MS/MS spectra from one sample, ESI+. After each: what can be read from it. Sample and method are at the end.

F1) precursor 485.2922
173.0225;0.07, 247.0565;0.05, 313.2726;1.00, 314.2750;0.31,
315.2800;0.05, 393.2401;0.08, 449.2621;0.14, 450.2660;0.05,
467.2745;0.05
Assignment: Assigned ions: 449.2621 C22H42O7P+, 313.2726 C19H37O3+. Probably LPG 16:0, C22H45O9P, as [M+H]+. Elutes at 354 s.

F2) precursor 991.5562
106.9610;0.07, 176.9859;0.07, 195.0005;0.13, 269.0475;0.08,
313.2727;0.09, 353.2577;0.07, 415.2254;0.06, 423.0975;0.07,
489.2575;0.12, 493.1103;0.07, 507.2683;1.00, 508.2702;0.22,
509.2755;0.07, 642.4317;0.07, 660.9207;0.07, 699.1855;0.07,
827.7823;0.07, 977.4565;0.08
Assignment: The ion is C44H90NaO18P2+. Another ion of the same compound would help confirm this. Elutes at 357 s.

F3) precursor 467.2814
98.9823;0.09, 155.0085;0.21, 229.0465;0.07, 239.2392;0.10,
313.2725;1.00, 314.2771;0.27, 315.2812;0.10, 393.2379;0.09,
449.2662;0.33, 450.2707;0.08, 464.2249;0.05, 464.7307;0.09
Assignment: Mass differences fit H2O to 449.2662. Assigned ions: 449.2662 C22H42O7P+, 313.2725 C19H37O3+, 155.0085 C3H8O5P+. Probably LPG 16:0, C22H45O9P, as [M+H-H2O]+. Elutes at 360 s.

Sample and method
Source: Cyanobacteria
Mass spectrometer: maXis
Preparation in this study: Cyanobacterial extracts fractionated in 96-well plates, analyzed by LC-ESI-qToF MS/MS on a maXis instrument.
Method: LC-ESI-qToF MS/MS, maXis
Study: Cyanobacteria
MassIVE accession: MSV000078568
